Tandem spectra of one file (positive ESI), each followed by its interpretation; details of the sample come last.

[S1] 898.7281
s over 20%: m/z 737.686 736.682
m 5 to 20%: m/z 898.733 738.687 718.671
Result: Tentatively the lipid HexCer 46:2;O4 (C52H99NO10, [M+H]+). (p = 0.50). Retention 19.6 min.
Fragment ions: m/z 718.671 C46H88NO4+ | m/z 736.682 C46H90NO5+ | m/z 898.733 C52H100NO10+ precursor

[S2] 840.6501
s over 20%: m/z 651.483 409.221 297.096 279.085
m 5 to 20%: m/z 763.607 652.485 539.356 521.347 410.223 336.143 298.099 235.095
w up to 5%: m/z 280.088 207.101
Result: Ion C48H90NO10+, likely [M+NH4]+ of C48H86O10; structure open. (p = 0.81). Retention 19.7 min.
Fragment ions: m/z 207.101 C12H15O3+ | m/z 235.095 C13H15O4+ | m/z 279.085 C14H15O6+ | m/z 297.096 C14H17O7+ | m/z 336.143 C17H22NO6+ | m/z 409.221 C22H33O7+ | m/z 539.356 C30H51O8+ | m/z 651.483 C38H67O8+ | m/z 763.607 C46H83O8+ (C2H7NO2 lost)

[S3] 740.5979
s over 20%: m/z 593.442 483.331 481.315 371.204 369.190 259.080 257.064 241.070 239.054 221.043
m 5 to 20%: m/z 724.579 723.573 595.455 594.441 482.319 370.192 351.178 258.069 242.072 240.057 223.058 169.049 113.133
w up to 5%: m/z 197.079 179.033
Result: Mass differences fit NH3 to 723.573. Low-mass fragments fit 113.133 C8H17+. No formula scored well. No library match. Retention 19.8 min.

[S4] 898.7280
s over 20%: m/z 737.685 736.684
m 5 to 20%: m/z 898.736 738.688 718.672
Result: Tentatively the lipid HexCer 46:2;O4 (C52H99NO10, [M+H]+). (p = 0.50). Retention 19.6 min.
Fragment ions: m/z 718.672 C46H88NO4+ | m/z 736.684 C46H90NO5+ | m/z 898.736 C52H100NO10+ precursor

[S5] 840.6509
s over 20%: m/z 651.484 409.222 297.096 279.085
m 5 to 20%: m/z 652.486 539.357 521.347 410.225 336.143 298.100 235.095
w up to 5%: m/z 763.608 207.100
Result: Ion C48H90NO10+, likely [M+NH4]+ of C48H86O10; structure open. (p = 0.81). Retention 19.7 min.
Fragment ions: m/z 207.100 C12H15O3+ | m/z 235.095 C13H15O4+ | m/z 279.085 C14H15O6+ | m/z 297.096 C14H17O7+ | m/z 336.143 C17H22NO6+ | m/z 409.222 C22H33O7+ | m/z 539.357 C30H51O8+ | m/z 651.484 C38H67O8+ | m/z 763.608 C46H83O8+ (C2H7NO2 lost)

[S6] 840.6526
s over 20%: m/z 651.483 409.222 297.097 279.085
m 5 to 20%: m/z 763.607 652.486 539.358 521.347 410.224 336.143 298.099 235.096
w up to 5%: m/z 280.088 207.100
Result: Ion C48H90NO10+, likely [M+NH4]+ of C48H86O10; structure open. (p = 0.81). Retention 19.7 min.
Fragment ions: m/z 207.100 C12H15O3+ | m/z 235.096 C13H15O4+ | m/z 279.085 C14H15O6+ | m/z 297.097 C14H17O7+ | m/z 336.143 C17H22NO6+ | m/z 409.222 C22H33O7+ | m/z 539.358 C30H51O8+ | m/z 651.483 C38H67O8+ | m/z 763.607 C46H83O8+ (C2H7NO2 lost)

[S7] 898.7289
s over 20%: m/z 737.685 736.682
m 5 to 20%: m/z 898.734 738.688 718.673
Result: Tentatively the lipid HexCer 46:2;O4 (C52H99NO10, [M+H]+). (p = 0.50). Retention 19.6 min.
Fragment ions: m/z 718.673 C46H88NO4+ | m/z 736.682 C46H90NO5+ | m/z 898.734 C52H100NO10+ precursor

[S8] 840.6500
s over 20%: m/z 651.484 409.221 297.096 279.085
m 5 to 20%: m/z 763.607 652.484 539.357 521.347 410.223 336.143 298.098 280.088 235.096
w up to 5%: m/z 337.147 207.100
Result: Ion C48H90NO10+, likely [M+NH4]+ of C48H86O10; structure open. (p = 0.81). Retention 19.7 min.
Fragment ions: m/z 207.100 C12H15O3+ | m/z 235.096 C13H15O4+ | m/z 279.085 C14H15O6+ | m/z 297.096 C14H17O7+ | m/z 336.143 C17H22NO6+ | m/z 409.221 C22H33O7+ | m/z 539.357 C30H51O8+ | m/z 651.484 C38H67O8+ | m/z 652.484 C37H66NO8+ | m/z 763.607 C46H83O8+ (C2H7NO2 lost)

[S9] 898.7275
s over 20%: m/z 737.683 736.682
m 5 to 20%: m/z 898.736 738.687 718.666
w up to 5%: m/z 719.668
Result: Tentatively the lipid HexCer 46:2;O4 (C52H99NO10, [M+H]+). (p = 0.50). Retention 19.6 min.
Fragment ions: m/z 718.666 C46H88NO4+ | m/z 736.682 C46H90NO5+ | m/z 737.683 C50H89O3+ | m/z 898.736 C52H100NO10+ precursor

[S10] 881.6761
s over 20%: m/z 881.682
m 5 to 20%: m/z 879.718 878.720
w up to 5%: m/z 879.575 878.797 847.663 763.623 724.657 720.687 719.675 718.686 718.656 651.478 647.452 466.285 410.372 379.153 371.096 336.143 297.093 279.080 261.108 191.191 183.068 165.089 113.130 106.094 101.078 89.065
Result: Best ion formula, uncertain: C50H93N2O10+. This ion alone may not settle the call. Retention 19.7 min.

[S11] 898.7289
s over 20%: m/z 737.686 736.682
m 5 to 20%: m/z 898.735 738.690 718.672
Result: Tentatively the lipid HexCer 46:2;O4 (C52H99NO10, [M+H]+). (p = 0.50). Retention 19.6 min.
Fragment ions: m/z 718.672 C46H88NO4+ | m/z 736.682 C46H90NO5+ | m/z 898.735 C52H100NO10+ precursor

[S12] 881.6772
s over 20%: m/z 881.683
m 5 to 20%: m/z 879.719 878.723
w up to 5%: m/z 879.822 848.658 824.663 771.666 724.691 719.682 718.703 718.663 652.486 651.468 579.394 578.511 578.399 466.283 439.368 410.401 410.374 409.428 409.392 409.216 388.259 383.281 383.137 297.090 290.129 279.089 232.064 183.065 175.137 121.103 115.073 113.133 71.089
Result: Best ion formula, uncertain: C50H93N2O10+. This ion alone may not settle the call. (p = 0.69). Retention 19.7 min.
Fragment ions: m/z 113.133 C8H17+ | m/z 183.065 C9H11O4+ | m/z 232.064 C5H14NO9+ | m/z 383.281 C22H39O5+ | m/z 410.401 C26H52NO2+ | m/z 439.368 C29H47N2O+ | m/z 466.283 C25H40NO7+ | m/z 578.399 C33H56NO7+ | m/z 578.511 C36H68NO4+ | m/z 718.663 C46H88NO4+ | m/z 718.703 C47H92NO3+ | m/z 824.663 C48H90NO9+ (C2H3NO lost) | m/z 881.683 C50H93N2O10+ precursor

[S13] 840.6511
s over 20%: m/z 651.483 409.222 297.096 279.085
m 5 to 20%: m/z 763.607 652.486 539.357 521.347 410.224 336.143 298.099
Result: Ion C48H90NO10+, likely [M+NH4]+ of C48H86O10; structure open. (p = 0.81). Retention 19.8 min.
Fragment ions: m/z 279.085 C14H15O6+ | m/z 297.096 C14H17O7+ | m/z 336.143 C17H22NO6+ | m/z 409.222 C22H33O7+ | m/z 539.357 C30H51O8+ | m/z 651.483 C38H67O8+ | m/z 763.607 C46H83O8+ (C2H7NO2 lost)

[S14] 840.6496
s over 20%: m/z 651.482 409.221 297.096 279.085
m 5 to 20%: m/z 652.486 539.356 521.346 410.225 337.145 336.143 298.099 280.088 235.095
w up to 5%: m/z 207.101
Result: Ion C48H90NO10+, likely [M+NH4]+ of C48H86O10; structure open. (p = 0.81). Retention 19.7 min.
Fragment ions: m/z 207.101 C12H15O3+ | m/z 235.095 C13H15O4+ | m/z 279.085 C14H15O6+ | m/z 297.096 C14H17O7+ | m/z 336.143 C17H22NO6+ | m/z 409.221 C22H33O7+ | m/z 539.356 C30H51O8+ | m/z 651.482 C38H67O8+

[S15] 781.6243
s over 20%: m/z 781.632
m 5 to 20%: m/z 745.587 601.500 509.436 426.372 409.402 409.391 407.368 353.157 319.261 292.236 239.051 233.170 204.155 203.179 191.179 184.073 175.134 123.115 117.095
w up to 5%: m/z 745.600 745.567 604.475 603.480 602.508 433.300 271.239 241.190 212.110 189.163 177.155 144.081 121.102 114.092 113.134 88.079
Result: Mass differences fit 2 H2O to 745.600. Low-mass fragments fit 121.102 C9H13+, 113.134 C8H17+. No formula scored well. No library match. Retention 19.6 min.

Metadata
Source given for the study: eudicotyledons
Instrument: Maxis II q-TOF
Preparation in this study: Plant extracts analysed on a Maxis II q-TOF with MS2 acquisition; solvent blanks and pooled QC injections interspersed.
Sample metadata: material: stem
Study: Various plant parts
Keywords: Euphorbia, LC-MS
